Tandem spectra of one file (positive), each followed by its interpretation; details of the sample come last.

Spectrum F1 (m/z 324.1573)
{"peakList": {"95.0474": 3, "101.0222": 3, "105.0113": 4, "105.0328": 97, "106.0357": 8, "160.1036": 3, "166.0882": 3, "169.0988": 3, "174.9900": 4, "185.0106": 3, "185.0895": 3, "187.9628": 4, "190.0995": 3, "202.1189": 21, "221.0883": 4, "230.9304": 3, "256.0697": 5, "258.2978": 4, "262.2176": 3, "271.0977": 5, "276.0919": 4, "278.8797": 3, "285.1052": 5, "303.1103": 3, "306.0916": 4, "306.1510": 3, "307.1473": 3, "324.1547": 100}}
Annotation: Best ion formula, uncertain: C20H22NO3+. (p = 0.84). Observed at 271 s.
Fragment ions: m/z 324.1547 precursor; m/z 105.0328 C7H5O+

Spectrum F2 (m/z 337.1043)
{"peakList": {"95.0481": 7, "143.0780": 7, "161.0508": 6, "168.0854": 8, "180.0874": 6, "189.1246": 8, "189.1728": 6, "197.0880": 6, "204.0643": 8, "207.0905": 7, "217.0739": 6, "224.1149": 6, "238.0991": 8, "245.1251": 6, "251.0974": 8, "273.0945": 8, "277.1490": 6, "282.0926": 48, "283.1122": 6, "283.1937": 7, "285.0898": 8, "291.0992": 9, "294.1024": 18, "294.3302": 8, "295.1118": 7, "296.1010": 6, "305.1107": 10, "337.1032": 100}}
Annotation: Best ion formula, uncertain: C18H18NaO5+. This ion alone may not settle the call. Observed at 273 s.

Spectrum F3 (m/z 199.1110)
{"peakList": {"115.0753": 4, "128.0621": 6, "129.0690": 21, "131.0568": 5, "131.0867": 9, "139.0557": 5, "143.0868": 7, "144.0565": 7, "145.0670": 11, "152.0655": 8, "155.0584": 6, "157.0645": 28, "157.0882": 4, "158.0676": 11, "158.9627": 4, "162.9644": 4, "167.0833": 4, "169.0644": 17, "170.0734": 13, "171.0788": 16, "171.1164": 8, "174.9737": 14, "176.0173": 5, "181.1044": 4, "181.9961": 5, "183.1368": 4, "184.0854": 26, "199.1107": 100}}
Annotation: The ion is C14H15O+. This scan alone may not settle the call. Observed at 275 s.

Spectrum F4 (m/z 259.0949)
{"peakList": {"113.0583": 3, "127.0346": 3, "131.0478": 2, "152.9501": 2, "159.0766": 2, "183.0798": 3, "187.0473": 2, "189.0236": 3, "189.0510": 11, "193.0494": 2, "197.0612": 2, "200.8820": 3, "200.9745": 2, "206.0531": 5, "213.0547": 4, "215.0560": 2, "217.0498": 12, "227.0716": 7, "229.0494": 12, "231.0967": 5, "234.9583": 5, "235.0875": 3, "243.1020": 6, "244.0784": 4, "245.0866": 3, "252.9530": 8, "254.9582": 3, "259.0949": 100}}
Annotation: C15H15O4+; most likely C15H14O4 as [M+H]+. No structure assigned. Observed at 276 s.

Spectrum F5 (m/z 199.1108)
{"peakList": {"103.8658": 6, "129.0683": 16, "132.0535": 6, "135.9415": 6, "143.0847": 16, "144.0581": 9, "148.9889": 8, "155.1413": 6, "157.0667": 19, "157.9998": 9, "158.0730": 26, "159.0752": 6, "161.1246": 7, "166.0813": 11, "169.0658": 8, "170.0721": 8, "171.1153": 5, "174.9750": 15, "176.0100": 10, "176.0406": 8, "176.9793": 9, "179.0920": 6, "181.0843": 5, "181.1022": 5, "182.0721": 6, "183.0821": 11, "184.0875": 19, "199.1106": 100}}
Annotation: Best ion formula, uncertain: C14H15O+. Observed at 277 s.

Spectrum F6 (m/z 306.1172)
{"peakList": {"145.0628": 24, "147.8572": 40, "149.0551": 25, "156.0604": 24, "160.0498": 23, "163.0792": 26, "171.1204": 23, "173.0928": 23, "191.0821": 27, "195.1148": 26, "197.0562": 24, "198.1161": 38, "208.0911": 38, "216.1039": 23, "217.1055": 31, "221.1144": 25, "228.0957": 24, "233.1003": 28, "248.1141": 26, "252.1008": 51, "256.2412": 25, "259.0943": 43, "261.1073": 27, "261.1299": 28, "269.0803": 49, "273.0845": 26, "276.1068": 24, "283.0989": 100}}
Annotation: Mass differences fit CH2O to 276.1068. Observed at 279 s.

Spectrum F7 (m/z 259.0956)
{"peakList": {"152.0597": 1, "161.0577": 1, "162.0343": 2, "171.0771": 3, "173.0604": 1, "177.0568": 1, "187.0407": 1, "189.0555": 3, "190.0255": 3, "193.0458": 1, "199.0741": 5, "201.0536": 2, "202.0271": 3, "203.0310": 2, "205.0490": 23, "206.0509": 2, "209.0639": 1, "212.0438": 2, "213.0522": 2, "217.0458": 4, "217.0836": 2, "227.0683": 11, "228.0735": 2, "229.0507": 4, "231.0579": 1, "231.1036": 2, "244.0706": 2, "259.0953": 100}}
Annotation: C15H15O4+; most likely C15H14O4 as [M+H]+. No structure assigned. (p = 0.84). Observed at 280 s.
Fragment ions: m/z 259.0953 precursor; m/z 227.0683 C14H11O3+ (CH4O lost); m/z 217.0836 C13H13O3+ (C2H2O lost); m/z 213.0522 C13H9O3+ (C2H6O lost); m/z 212.0438 C13H8O3+•; m/z 205.0490 C11H9O4+ (C4H6 lost); m/z 203.0310 C11H7O4+ (C4H8 lost); m/z 201.0536 C12H9O3+ (C3H6O lost); m/z 199.0741 C13H11O2+ (C2H4O2 lost); m/z 190.0255 C10H6O4+•; m/z 161.0577 C10H9O2+ (C5H6O2 lost)
Ranked candidates for C15H14O4 [M+H]+: Xanthoxyletin, COc1c2c(cc3oc(=O)ccc13)OC(C)(C)C=C2: 24%; 5-Methoxyseselin, COc1cc2c(c3oc(=O)ccc13)C=CC(C)(C)O2: 7%; something else: 69%

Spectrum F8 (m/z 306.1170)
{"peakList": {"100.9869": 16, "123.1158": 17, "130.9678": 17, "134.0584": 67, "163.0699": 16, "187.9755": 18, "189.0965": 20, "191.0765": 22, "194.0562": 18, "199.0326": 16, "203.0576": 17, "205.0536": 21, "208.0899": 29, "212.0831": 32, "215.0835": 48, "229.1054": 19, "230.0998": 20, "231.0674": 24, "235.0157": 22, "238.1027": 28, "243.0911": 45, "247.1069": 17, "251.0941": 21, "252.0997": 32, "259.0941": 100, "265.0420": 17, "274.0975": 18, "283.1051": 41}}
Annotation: Small ions: 123.1158 C9H15+. Observed at 280 s.

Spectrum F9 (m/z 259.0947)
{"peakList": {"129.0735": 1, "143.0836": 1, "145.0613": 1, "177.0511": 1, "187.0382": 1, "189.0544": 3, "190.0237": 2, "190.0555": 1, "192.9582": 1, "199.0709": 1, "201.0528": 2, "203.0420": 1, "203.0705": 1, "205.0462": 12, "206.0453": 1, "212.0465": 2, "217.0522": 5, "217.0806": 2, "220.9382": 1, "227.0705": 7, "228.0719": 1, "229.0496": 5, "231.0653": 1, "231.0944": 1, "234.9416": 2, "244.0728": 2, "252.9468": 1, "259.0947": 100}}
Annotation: C15H15O4+; most likely C15H14O4 as [M+H]+. No structure assigned. (p = 0.78). Observed at 281 s.
Fragment ions: m/z 259.0947 precursor; m/z 244.0728 C14H12O4+•; m/z 231.0653 C13H11O4+ (C2H4 lost); m/z 229.0496 C13H9O4+ (C2H6 lost); m/z 227.0705 C14H11O3+ (CH4O lost); m/z 212.0465 C13H8O3+•; m/z 201.0528 C12H9O3+ (C3H6O lost); m/z 190.0237 C10H6O4+•; m/z 189.0544 C11H9O3+ (C4H6O lost); m/z 187.0382 C11H7O3+ (C4H8O lost); m/z 143.0836 C11H11+

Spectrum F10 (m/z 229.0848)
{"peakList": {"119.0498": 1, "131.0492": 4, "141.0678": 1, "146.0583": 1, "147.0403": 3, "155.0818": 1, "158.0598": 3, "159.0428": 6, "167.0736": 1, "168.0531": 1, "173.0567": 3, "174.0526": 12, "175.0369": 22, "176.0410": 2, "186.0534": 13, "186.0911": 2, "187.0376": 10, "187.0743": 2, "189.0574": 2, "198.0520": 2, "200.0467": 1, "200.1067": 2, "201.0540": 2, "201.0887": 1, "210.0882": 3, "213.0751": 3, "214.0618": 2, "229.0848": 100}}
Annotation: C14H13O3+; most likely C14H12O3 as [M+H]+. No structure assigned. (p = 0.81). Observed at 282 s.
Fragment ions: m/z 229.0848 precursor; m/z 201.0887 C13H13O2+ (CO lost); m/z 201.0540 C12H9O3+ (C2H4 lost); m/z 187.0743 C12H11O2+ (C2H2O lost); m/z 187.0376 C11H7O3+ (C3H6 lost); m/z 175.0369 C10H7O3+ (C4H6 lost); m/z 159.0428 C10H7O2+ (C4H6O lost); m/z 141.0678 C11H9+ (C3H4O3 lost); m/z 131.0492 C9H7O+ (C5H6O2 lost)

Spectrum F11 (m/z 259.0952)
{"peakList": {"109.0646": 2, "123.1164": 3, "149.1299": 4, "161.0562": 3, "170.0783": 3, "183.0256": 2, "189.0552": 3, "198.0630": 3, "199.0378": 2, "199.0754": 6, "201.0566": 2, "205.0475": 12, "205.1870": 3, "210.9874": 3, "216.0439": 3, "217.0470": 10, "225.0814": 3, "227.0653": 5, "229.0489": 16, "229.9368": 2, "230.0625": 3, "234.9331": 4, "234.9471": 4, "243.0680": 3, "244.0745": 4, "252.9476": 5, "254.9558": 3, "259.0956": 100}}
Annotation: C15H15O4+; most likely C15H14O4 as [M+H]+. No structure assigned. Observed at 283 s.

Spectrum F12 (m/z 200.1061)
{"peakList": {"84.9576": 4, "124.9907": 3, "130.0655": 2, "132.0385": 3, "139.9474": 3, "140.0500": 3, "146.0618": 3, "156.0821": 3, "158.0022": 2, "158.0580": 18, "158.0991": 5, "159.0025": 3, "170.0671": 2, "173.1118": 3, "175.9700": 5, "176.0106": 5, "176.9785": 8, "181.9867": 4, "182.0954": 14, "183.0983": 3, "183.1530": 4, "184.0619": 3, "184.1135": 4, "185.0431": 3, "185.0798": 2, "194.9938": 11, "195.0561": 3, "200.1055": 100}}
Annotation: The ion is C13H14NO+. Observed at 285 s.

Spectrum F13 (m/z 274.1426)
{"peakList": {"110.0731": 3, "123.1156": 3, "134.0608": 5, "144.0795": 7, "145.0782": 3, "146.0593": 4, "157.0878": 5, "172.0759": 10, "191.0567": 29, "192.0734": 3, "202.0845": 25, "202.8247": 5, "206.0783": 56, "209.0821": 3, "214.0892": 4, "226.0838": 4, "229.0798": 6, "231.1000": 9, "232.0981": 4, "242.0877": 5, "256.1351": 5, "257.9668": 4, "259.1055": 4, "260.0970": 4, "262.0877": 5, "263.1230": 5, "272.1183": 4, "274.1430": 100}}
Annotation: C16H20NO3+; most likely C16H19NO3 as [M+H]+. No structure assigned. (p = 0.84). Observed at 285 s.
Fragment ions: m/z 274.1430 precursor; m/z 231.1000 C14H15O3+ (C2H5N lost); m/z 226.0838 C14H12NO2+ (C2H8O lost); m/z 206.0783 C11H12NO3+ (C5H8 lost); m/z 202.0845 C12H12NO2+ (C4H8O lost); m/z 191.0567 C10H9NO3+•; m/z 146.0593 C9H8NO+; m/z 144.0795 C10H10N+; m/z 123.1156 C9H15+

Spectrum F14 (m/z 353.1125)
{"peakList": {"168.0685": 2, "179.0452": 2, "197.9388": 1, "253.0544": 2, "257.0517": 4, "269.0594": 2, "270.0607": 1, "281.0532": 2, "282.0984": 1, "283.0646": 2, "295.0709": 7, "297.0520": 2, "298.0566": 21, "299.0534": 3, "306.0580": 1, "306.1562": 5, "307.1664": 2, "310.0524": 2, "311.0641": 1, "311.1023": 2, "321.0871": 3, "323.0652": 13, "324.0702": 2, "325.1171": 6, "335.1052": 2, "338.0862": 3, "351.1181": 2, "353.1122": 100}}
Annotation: Best ion formula, uncertain: C19H17N2O5+. (p = 0.65). Observed at 287 s.
Fragment ions: m/z 353.1122 precursor; m/z 338.0862 C18H14N2O5+•; m/z 325.1171 C18H17N2O4+ (CO lost); m/z 323.0652 C17H11N2O5+ (C2H6 lost); m/z 321.0871 C18H13N2O4+ (CH4O lost); m/z 311.1023 C17H15N2O4+ (C2H2O lost); m/z 311.0641 C16H11N2O5+ (C3H6 lost); m/z 298.0566 C15H10N2O5+•; m/z 295.0709 C16H11N2O4+ (C3H6O lost); m/z 281.0532 C15H9N2O4+ (C4H8O lost); m/z 179.0452 C8H7N2O3+

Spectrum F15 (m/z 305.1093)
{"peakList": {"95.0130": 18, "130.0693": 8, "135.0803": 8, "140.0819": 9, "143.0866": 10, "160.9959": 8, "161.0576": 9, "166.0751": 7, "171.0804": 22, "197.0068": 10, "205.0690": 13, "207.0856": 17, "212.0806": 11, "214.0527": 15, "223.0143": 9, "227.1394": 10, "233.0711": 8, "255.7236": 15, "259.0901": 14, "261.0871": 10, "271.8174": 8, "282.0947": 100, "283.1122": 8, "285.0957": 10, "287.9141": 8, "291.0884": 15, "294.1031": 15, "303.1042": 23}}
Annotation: Small ions: 135.0803 C9H11O+, 95.0130 C5H3O2+. Observed at 289 s.

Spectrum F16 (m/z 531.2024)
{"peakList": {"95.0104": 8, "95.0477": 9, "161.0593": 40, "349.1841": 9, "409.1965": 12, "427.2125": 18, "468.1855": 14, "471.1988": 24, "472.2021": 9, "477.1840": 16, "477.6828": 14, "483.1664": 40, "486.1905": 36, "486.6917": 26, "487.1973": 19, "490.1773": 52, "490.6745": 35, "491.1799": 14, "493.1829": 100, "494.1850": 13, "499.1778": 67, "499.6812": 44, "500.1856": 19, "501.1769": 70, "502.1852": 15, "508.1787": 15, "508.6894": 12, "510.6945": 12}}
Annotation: Mass differences fit CH4O to 499.1778. Observed at 290 s.

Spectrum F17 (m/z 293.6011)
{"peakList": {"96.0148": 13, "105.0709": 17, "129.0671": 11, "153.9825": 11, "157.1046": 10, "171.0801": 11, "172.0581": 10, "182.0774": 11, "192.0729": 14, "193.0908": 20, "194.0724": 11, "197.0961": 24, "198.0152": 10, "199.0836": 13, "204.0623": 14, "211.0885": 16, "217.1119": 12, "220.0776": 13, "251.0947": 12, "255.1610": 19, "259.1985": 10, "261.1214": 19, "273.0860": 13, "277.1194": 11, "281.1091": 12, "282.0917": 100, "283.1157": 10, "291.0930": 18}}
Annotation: Unassigned. Observed at 291 s.

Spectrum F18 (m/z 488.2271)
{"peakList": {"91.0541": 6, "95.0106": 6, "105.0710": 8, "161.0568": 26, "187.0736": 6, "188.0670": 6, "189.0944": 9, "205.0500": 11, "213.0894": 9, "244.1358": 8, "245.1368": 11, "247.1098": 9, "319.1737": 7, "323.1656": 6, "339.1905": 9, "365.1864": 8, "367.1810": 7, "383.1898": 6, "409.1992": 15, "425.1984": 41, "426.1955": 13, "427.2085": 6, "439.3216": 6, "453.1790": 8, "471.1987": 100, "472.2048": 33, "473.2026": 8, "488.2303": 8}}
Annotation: Best ion formula, uncertain: C26H34NO8+. (p = 0.69). Observed at 291 s.
Fragment ions: m/z 488.2303 precursor; m/z 471.1987 C26H31O8+ (NH3 lost); m/z 427.2085 C25H31O6+ (CH3NO2 lost); m/z 425.1984 C21H31NO8+•; m/z 409.1992 C25H29O5+ (CH5NO3 lost); m/z 339.1905 C22H27O3+; m/z 323.1656 C14H27O8+; m/z 319.1737 C15H27O7+; m/z 247.1098 C18H15O+; m/z 245.1368 C12H21O5+; m/z 213.0894 C14H13O2+; m/z 187.0736 C12H11O2+; m/z 91.0541 C7H7+

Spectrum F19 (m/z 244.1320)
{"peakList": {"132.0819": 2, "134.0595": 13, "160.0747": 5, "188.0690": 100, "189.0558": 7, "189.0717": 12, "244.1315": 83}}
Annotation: C15H18NO2+; most likely C15H17NO2 as [M+H]+. No structure assigned. This scan alone may not settle the call. (p = 0.86). Observed at 292 s.
Fragment ions: m/z 244.1315 precursor; m/z 188.0690 C11H10NO2+ (C4H8 lost); m/z 160.0747 C10H10NO+ (C5H8O lost); m/z 134.0595 C8H8NO+

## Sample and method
Species: Citrus sinensis
MS platform: maXis 4G
Preparation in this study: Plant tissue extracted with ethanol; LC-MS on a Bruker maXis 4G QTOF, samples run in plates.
Strain: Parson Brown
Genotype: rootstock: Sour Orange
Health: Sick
Hlb disease rating: 3
Material: Roots
Dataset: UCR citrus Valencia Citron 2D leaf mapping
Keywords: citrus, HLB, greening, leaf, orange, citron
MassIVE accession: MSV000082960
